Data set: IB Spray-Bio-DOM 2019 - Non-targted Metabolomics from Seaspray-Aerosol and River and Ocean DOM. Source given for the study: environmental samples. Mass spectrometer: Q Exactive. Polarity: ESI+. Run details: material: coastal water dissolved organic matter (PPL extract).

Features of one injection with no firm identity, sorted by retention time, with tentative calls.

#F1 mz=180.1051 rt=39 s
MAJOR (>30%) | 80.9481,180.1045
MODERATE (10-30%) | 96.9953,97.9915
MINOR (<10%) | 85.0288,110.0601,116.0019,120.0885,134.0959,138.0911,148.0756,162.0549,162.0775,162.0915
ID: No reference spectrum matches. No formula scored well.

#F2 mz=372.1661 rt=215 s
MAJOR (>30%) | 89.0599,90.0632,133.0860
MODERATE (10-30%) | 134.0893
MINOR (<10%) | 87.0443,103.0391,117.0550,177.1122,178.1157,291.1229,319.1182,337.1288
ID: Tentative composition C17H26NO8+. A better scan would help confirm this. (p = 0.68).
Assigned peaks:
87.0443 = C4H7O2+
89.0599 = C4H9O2+
117.0550 = C5H9O3+
133.0860 = C6H13O3+
177.1122 = C8H17O4+
337.1288 = C17H21O7+

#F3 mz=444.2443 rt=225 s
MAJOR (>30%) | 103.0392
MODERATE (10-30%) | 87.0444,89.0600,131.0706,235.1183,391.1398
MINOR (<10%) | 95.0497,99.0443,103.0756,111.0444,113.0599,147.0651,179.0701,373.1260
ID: Tentative composition C18H38NO11+. (p = 0.66).
Assigned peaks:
87.0444 = C4H7O2+
89.0600 = C4H9O2+
95.0497 = C6H7O+
99.0443 = C5H7O2+
103.0392 = C4H7O3+
103.0756 = C5H11O2+
111.0444 = C6H7O2+
113.0599 = C6H9O2+
131.0706 = C6H11O3+
147.0651 = C6H11O4+
179.0701 = C10H11O3+
235.1183 = C10H19O6+

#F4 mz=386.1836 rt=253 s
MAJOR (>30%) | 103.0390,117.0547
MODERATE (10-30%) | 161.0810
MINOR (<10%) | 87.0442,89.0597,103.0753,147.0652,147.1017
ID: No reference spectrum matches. Candidate ion formulas, none certain: C15H32NO8S+ (score 0.19, explains 100%). Small ions: 161.0810 C7H13O4+, 117.0547 C5H9O3+, 103.0753 C5H11O2+, 103.0390 C4H7O3+.

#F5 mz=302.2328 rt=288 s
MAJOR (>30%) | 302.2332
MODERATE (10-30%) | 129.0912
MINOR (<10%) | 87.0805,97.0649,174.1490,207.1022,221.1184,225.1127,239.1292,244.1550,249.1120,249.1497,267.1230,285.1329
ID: Tentative composition C16H32NO4+. (p = 0.84).
Assigned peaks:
87.0805 = C5H11O+
97.0649 = C6H9O+
129.0912 = C7H13O2+
174.1490 = C9H20NO2+
244.1550 = C12H22NO4+
302.2332 = C16H32NO4+ precursor

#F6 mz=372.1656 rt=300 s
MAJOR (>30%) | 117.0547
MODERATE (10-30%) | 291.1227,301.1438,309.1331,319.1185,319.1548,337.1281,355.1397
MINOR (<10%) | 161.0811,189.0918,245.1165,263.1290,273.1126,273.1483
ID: C17H26NO8+; most likely C17H22O8 as [M+NH4]+. No structure assigned. A better scan would help confirm this. (p = 0.91).
Assigned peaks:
117.0547 = C5H9O3+
161.0811 = C7H13O4+
189.0918 = C12H13O2+
263.1290 = C15H19O4+
273.1126 = C16H17O4+
291.1227 = C16H19O5+
309.1331 = C16H21O6+
319.1185 = C17H19O6+
337.1281 = C17H21O7+
355.1397 = C17H23O8+

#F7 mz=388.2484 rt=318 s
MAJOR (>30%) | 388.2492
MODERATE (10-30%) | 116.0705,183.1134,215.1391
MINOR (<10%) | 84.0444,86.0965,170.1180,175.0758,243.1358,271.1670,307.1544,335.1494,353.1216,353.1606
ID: Tentative composition C23H34NO4+. (p = 0.66).
Possible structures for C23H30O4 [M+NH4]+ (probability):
Nestoron, C=C1CC2C3CCC4=CC(=O)CCC4C3CCC2(C)C1(OC(C)=O)C(C)=O, p=24%
none of these, p=76%
Assigned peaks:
84.0444 = C4H6NO+
86.0965 = C5H12N+
116.0705 = C5H10NO2+
170.1180 = C9H16NO2+
175.0758 = C11H11O2+
388.2492 = C23H34NO4+ precursor

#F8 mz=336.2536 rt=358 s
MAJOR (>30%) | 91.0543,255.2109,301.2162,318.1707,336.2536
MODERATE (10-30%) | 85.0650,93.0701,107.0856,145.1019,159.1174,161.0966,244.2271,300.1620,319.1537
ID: Tentative composition C20H34NO3+. (p = 0.85).
Assigned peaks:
85.0650 = C5H9O+
91.0543 = C7H7+
93.0701 = C7H9+
107.0856 = C8H11+
145.1019 = C11H13+
159.1174 = C12H15+
161.0966 = C11H13O+
244.2271 = C14H30NO2+
255.2109 = C19H27+
301.2162 = C20H29O2+
336.2536 = C20H34NO3+ precursor
